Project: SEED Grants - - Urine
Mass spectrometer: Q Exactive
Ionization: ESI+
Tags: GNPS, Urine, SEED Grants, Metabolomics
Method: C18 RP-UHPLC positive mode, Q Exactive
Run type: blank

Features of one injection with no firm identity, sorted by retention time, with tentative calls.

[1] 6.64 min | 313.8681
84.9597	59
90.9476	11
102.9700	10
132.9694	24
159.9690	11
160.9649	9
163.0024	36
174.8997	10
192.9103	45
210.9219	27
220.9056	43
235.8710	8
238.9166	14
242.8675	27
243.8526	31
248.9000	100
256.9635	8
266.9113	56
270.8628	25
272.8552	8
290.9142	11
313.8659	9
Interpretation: Reads as inorganic or metal-containing ion.

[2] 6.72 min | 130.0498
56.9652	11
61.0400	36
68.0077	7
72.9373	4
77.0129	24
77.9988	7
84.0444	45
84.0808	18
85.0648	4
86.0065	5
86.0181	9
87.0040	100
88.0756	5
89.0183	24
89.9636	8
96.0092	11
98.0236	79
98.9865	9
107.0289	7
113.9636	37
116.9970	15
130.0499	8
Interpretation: Ion formula C5H8NO3+; adduct and structure open. May be an in-source fragment. Some main peaks are unassigned, so the spectrum may be mixed.

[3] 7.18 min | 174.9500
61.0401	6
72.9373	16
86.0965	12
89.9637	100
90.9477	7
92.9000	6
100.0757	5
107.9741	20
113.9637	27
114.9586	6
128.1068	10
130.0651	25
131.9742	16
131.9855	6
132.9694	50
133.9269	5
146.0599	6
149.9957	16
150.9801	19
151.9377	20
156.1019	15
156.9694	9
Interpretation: Likely iron adduct ion: FeC2H5N3OS+.

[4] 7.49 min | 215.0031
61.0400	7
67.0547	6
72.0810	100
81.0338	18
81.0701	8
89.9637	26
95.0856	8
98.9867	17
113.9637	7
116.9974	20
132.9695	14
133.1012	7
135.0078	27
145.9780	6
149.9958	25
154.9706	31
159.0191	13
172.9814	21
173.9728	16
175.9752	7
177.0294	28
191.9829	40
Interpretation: Fragments with one fitting formula: 81.0338 C5H5O+.

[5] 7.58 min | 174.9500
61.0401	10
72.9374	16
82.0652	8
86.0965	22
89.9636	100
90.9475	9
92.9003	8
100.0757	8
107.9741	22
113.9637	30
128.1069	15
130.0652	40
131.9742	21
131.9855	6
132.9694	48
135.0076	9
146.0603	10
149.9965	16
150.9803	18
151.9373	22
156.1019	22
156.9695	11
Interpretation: Likely iron adduct ion: FeC2H5N3OS+.

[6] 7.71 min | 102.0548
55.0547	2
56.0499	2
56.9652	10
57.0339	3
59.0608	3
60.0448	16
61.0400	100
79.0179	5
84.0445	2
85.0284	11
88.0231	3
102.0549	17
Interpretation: Ion C4H8NO2+, likely [M+H]+ of C4H7NO2; structure open. Some main peaks are unassigned, so the spectrum may be mixed.

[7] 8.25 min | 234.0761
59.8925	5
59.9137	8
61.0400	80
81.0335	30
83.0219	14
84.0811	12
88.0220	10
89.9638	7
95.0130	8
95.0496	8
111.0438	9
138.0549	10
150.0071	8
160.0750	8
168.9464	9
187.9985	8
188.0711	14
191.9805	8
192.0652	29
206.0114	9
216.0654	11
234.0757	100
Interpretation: Best ion formula, uncertain: C12H12NO4+. This spectrum alone may not be enough to confirm it.

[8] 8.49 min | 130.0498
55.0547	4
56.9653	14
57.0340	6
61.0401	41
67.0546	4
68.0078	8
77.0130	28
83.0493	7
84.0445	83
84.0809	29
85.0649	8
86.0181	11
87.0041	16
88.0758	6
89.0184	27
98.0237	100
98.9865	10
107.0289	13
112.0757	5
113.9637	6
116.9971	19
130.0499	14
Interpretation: Ion C5H8NO3+, likely [M+H]+ of C5H7NO3; structure open.
